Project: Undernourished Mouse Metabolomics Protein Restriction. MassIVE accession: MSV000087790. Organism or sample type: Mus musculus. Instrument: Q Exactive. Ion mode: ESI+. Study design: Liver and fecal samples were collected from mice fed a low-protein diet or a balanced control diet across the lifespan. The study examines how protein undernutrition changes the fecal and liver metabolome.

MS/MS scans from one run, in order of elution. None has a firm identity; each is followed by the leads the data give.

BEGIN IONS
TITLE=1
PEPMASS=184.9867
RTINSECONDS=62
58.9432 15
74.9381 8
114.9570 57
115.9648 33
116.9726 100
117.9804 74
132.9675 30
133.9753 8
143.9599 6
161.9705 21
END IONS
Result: Likely inorganic or metal-containing ion. Confidence 0.80.

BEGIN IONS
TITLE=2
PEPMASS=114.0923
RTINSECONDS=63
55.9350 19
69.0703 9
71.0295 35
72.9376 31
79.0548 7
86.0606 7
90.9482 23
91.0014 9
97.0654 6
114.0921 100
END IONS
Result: Ion formula probably C6H12NO+. Some main peaks are unassigned, so the spectrum may be mixed.

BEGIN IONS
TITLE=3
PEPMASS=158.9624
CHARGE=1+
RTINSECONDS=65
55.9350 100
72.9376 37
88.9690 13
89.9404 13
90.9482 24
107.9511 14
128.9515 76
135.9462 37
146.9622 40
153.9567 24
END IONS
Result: Likely inorganic or metal-containing ion. Confidence 0.80.

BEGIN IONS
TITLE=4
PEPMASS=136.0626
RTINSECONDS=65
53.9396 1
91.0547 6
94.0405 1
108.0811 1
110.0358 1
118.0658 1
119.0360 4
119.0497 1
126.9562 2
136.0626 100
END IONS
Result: The ion is C5H6N5+.

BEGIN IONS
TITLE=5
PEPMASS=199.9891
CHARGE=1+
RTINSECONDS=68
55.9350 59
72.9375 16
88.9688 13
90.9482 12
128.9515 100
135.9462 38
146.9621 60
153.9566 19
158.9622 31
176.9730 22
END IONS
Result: Likely inorganic or metal-containing ion. Confidence 0.80.

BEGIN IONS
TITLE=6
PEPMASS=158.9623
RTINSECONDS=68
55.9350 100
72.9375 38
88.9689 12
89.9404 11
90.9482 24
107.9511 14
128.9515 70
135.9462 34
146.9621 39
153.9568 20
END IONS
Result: Likely inorganic or metal-containing ion. Confidence 0.80.

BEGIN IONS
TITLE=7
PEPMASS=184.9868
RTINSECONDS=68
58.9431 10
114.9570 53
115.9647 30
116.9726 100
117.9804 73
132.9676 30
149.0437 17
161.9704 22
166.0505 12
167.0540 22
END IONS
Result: Likely inorganic or metal-containing ion. Confidence 0.80.

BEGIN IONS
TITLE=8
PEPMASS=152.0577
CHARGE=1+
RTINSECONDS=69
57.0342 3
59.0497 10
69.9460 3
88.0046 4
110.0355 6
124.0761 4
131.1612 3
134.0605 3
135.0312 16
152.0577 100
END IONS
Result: The ion is C5H6N5O+. This scan alone may not settle the call.

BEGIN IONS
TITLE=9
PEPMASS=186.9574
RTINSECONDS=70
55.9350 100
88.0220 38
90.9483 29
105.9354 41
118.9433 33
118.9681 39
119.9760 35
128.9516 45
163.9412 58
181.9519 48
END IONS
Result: Likely inorganic or metal-containing ion. Confidence 0.80.

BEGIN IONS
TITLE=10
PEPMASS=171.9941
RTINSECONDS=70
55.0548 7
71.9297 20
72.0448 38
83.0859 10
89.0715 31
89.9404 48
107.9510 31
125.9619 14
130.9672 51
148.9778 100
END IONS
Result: Likely inorganic or metal-containing ion. Confidence 0.80.

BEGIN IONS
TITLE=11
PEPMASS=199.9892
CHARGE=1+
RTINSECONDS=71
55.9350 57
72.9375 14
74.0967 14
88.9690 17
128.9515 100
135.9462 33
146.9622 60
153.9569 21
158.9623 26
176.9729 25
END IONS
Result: Likely inorganic or metal-containing ion. Confidence 0.80.

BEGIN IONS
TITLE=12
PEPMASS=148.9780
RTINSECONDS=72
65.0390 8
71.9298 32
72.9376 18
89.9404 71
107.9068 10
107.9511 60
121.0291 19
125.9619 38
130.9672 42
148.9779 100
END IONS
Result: Likely inorganic or metal-containing ion. Confidence 0.80.

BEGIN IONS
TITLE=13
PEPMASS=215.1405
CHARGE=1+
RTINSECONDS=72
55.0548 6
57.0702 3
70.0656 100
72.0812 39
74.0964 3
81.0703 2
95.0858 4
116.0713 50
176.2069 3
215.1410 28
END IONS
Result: Ion C10H19N2O3+, likely [M+H]+ of C10H18N2O3; structure open. Likely class: Carboxylic acids and derivatives. Confidence 0.97.
Structure candidates for C10H18N2O3 [M+H]+, most likely first: H-Pro-Val-OH, CC(C)C(NC(=O)C1CCCN1)C(=O)O, p=0.11; other, p=0.89
Assigned peaks: 55.0548 = C4H7+; 70.0656 = C4H8N+; 72.0812 = C4H10N+; 95.0858 = C7H11+; 116.0713 = C5H10NO2+; 215.1410 = precursor

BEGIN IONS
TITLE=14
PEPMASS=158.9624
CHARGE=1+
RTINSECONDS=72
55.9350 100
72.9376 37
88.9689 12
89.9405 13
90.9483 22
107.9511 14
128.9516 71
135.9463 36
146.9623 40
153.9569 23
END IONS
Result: Likely inorganic or metal-containing ion. Confidence 0.80.

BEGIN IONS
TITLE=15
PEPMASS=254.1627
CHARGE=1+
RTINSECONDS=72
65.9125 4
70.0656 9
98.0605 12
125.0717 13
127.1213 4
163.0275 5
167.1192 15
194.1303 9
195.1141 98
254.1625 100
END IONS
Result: [M+H]+ of C11H19N5O2; a weak lead is Verpacamide A, NC(N)=NCCCC1NC(=O)C2CCCN2C1=O or something close to it. Likely class: Carboxylic acids and derivatives. Confidence 0.59.
Structure candidates for C11H19N5O2 [M+H]+, most likely first: Verpacamide A, NC(N)=NCCCC1NC(=O)C2CCCN2C1=O, p=0.59; other, p=0.41
Assigned peaks: 70.0656 = C4H8N+; 98.0605 = C5H8NO+; 125.0717 = C6H9N2O+; 167.1192 = C9H15N2O+; 194.1303 = C10H16N3O+; 195.1141 = C10H15N2O2+; 254.1625 = precursor
